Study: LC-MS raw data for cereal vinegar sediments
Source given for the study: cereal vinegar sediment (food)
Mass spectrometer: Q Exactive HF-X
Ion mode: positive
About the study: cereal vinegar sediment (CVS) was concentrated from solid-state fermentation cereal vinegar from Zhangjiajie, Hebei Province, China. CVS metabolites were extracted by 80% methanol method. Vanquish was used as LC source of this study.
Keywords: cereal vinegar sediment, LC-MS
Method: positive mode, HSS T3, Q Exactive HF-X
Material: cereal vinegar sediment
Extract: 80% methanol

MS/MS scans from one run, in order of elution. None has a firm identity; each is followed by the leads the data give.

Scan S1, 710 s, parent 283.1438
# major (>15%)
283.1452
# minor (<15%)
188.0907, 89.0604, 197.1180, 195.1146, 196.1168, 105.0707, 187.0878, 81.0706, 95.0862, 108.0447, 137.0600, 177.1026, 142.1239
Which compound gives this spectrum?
Ion formula probably C17H19N2O2+. This ion alone may not settle the call.
Assigned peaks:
  81.0706 = C6H9+
  95.0862 = C7H11+
  105.0707 = C8H9+
  108.0447 = C6H6NO+
  137.0600 = C8H9O2+
  177.1026 = C10H13N2O+
  187.0878 = C11H11N2O+ (C6H8O lost)
  195.1146 = C10H15N2O2+ (C7H4 lost)
  283.1452 = C17H19N2O2+ (precursor)

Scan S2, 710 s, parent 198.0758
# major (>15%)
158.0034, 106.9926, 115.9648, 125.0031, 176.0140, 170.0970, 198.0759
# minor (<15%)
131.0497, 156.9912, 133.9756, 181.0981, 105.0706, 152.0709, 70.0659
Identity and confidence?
Ion formula probably C9H12NO4+. This scan alone may not settle the call. Some main peaks are unassigned, so the spectrum may be mixed.

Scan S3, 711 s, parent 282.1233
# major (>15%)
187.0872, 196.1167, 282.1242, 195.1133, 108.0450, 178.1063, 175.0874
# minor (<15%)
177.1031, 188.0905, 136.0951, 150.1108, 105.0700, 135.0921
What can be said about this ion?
Ion formula probably C16H16N3O2+.
Assigned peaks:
  108.0450 = C6H6NO+
  175.0874 = C10H11N2O+
  177.1031 = C10H13N2O+
  187.0872 = C11H11N2O+ (C5H5NO lost)
  282.1242 = C16H16N3O2+ (precursor)

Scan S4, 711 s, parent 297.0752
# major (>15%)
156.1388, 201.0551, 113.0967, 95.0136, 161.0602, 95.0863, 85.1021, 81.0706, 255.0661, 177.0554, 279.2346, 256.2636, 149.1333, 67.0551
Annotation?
Precursor loses C2H2O to 255.0661. Low-mass fragments fit 113.0967 C7H13O+, 95.0863 C7H11+, 95.0136 C5H3O2+, 85.1021 C6H13+, 81.0706 C6H9+.

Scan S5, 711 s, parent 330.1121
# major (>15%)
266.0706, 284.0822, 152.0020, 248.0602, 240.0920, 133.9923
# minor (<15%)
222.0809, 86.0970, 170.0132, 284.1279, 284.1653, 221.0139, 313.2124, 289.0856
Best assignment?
Low-mass fragments fit 86.0970 C5H12N+.

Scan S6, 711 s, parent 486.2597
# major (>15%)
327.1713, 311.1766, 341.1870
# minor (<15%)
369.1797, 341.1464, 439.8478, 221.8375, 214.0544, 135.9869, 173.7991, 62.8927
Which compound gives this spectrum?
Ranked ion formulas (unconfirmed): C26H36N3O6+ (score 0.42, explains 65%).

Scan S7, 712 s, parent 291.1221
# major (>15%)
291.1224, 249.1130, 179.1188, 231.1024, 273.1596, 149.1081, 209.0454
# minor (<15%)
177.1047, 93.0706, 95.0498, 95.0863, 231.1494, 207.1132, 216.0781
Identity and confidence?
Precursor loses C2H2O to 249.1130, C2H4O2 to 231.1024. Low-mass fragments fit 149.1081 C9H13N2+, 95.0863 C7H11+, 95.0498 C6H7O+, 93.0706 C7H9+.

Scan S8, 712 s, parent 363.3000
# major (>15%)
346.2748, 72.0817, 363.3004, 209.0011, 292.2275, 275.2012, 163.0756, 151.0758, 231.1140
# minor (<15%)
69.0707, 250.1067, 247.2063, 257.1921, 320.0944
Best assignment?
C22H39N2O2+; most likely C22H38N2O2 as [M+H]+. No structure assigned.
Assigned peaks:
  69.0707 = C5H9+
  72.0817 = C4H10N+
  151.0758 = C9H11O2+
  163.0756 = C10H11O2+
  247.2063 = C17H27O+
  275.2012 = C18H27O2+ (C4H12N2 lost)
  292.2275 = C18H30NO2+ (C4H9N lost)
  346.2748 = C22H36NO2+ (NH3 lost)
  363.3004 = C22H39N2O2+ (precursor)

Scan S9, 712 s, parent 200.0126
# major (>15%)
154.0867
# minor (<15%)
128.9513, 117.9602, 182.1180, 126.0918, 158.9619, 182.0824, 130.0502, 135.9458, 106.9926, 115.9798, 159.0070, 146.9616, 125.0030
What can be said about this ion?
No annotation.

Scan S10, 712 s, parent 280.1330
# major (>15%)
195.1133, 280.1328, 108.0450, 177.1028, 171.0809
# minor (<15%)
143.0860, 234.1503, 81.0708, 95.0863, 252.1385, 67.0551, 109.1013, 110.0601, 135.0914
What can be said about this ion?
Ion formula probably C18H18NO2+. May be an in-source fragment.

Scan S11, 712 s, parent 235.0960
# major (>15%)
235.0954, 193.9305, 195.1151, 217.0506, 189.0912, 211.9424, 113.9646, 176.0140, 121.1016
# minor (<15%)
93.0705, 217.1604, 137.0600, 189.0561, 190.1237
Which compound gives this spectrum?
Precursor loses CH2O2 to 189.0912, C2H6O to 189.0561. Low-mass fragments fit 121.1016 C9H13+, 93.0705 C7H9+.

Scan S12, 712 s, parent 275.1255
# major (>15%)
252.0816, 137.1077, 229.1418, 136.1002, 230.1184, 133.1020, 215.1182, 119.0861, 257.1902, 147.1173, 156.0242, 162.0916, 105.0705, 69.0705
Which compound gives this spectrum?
Low-mass fragments fit 147.1173 C11H15+, 137.1077 C8H13N2+, 133.1020 C10H13+, 119.0861 C9H11+, 105.0705 C8H9+, 69.0705 C5H9+.

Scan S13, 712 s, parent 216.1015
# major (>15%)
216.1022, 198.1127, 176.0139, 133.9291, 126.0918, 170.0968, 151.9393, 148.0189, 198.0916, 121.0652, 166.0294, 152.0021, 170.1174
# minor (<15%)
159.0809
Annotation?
Reads as metal adduct ion.

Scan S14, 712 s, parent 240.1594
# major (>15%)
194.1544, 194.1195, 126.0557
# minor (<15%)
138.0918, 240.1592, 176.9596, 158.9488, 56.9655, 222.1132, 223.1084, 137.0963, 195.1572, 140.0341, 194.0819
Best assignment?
C13H22NO3+; most likely C13H21NO3 as [M+H]+. No structure assigned. Class: Carboxylic acids and derivatives.
Assigned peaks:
  126.0557 = C6H8NO2+
  137.0963 = C9H13O+
  138.0918 = C8H12NO+
  140.0341 = C6H6NO3+
  194.1544 = C12H20NO+ (CH2O2 lost)
  240.1592 = C13H22NO3+ (precursor)

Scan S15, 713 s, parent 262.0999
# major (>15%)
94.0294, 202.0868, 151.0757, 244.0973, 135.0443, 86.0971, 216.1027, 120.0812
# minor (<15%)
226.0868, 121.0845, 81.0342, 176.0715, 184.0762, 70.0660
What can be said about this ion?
Low-mass fragments fit 120.0812 C8H10N+, 94.0294 C5H4NO+, 81.0342 C5H5O+, 70.0660 C4H8N+. Possible markers: 120.0812 (phenylalanine immonium).

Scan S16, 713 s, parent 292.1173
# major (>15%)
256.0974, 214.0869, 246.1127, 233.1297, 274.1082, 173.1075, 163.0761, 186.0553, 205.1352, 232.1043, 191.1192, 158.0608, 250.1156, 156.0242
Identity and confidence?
Ion formula probably C15H18NO5+.
Assigned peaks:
  158.0608 = C10H8NO+
  163.0761 = C10H11O2+
  186.0553 = C11H8NO2+
  214.0869 = C13H12NO2+ (C2H6O3 lost)
  246.1127 = C14H16NO3+ (CH2O2 lost)
  256.0974 = C15H14NO3+ (2 H2O lost)
  274.1082 = C15H16NO4+ (H2O lost)

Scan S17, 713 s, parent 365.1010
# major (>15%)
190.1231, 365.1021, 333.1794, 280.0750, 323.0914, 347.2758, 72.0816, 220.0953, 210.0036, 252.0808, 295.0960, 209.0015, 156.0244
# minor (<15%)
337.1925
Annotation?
Precursor loses C2H2O to 323.0914. Low-mass fragments fit 72.0816 C4H10N+.

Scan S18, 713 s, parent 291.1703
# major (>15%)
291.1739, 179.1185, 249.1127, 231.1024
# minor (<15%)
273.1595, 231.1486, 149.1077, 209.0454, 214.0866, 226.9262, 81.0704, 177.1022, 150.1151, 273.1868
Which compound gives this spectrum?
Low-mass fragments fit 149.1077 C9H13N2+, 81.0704 C6H9+.

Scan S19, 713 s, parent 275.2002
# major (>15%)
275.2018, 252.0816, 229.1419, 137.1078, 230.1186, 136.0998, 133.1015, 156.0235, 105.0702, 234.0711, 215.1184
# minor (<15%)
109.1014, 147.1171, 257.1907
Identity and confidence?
Precursor loses H2O to 257.1907. Low-mass fragments fit 147.1171 C11H15+, 133.1015 C10H13+, 109.1014 C8H13+, 105.0702 C8H9+.

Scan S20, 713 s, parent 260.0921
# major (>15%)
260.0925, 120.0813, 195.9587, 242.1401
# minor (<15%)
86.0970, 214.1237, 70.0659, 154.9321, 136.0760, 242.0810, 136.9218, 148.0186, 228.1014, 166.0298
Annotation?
C14H14NO4+; most likely C14H13NO4 as [M+H]+. No structure assigned.

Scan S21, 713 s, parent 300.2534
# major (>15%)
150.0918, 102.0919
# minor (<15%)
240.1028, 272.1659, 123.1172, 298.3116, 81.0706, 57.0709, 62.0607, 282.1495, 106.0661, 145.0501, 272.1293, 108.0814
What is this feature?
Ion formula probably C17H34NO3+.
Assigned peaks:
  57.0709 = C4H9+
  62.0607 = C2H8NO+
  81.0706 = C6H9+
  102.0919 = C5H12NO+
  106.0661 = C7H8N+
  108.0814 = C7H10N+
  123.1172 = C9H15+
  150.0918 = C9H12NO+

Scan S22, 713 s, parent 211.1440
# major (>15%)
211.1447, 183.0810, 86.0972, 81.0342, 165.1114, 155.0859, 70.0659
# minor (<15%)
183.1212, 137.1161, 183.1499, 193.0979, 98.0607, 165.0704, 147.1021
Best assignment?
C11H19N2O2+; most likely C11H18N2O2 as [M+H]+. No structure assigned.

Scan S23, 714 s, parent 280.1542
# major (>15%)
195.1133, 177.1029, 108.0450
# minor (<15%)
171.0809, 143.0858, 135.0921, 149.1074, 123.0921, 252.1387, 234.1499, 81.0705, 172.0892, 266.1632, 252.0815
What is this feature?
Ion formula probably C15H22NO4+. This ion alone may not settle the call. Some main peaks are unassigned, so the spectrum may be mixed.

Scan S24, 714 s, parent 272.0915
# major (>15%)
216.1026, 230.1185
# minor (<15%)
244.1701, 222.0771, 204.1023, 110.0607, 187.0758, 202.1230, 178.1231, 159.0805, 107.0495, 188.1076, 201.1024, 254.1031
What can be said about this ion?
Ranked ion formulas (unconfirmed): C15H14NO4+ (score 0.72, explains 60%). The first would be C15H13NO4 as [M+H]+. Under C15H14NO4+: peaks explained: 222.0771 C11H12NO4+, 216.1026 C13H14NO2+, 188.1076 C12H14NO+, 187.0758 C12H11O2+, 159.0805 C11H11O+, 110.0607 C6H8NO+, 107.0495 C7H7O+.

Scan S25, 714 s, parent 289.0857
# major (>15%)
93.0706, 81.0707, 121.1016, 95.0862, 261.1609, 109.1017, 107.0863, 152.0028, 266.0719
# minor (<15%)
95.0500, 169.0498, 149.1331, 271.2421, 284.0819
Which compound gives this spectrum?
Low-mass fragments fit 121.1016 C9H13+, 109.1017 C8H13+, 107.0863 C8H11+, 95.0862 C7H11+, 95.0500 C6H7O+, 93.0706 C7H9+, 81.0707 C6H9+. Ranked ion formulas (unconfirmed): C19H13O3+ (score 0.72, explains 55%).

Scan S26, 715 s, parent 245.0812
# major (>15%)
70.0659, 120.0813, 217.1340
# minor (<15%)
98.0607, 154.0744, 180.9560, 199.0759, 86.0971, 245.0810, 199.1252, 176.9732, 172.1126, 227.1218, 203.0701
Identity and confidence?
Low-mass fragments fit 98.0607 C5H8NO+, 70.0659 C4H8N+. Possible markers: 70.0659 (proline immonium).

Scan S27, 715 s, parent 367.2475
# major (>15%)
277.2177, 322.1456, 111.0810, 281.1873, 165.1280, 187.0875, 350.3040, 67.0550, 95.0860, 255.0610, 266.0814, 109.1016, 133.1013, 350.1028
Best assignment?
Ion formula probably C21H35O5+.
Assigned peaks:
  67.0550 = C5H7+
  95.0860 = C7H11+
  109.1016 = C8H13+
  111.0810 = C7H11O+
  133.1013 = C10H13+
  165.1280 = C11H17O+
  277.2177 = C18H29O2+ (C3H6O3 lost)

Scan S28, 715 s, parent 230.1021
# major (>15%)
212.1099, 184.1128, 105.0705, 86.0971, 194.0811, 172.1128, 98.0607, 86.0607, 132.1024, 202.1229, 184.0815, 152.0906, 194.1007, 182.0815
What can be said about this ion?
Ion formula probably C10H16NO5+. This spectrum alone may not be enough to confirm it.

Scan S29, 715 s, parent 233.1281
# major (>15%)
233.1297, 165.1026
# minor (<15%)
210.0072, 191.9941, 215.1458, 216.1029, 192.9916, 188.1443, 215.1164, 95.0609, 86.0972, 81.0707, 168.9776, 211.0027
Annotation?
C13H17N2O2+; most likely C13H16N2O2 as [M+H]+. No structure assigned.
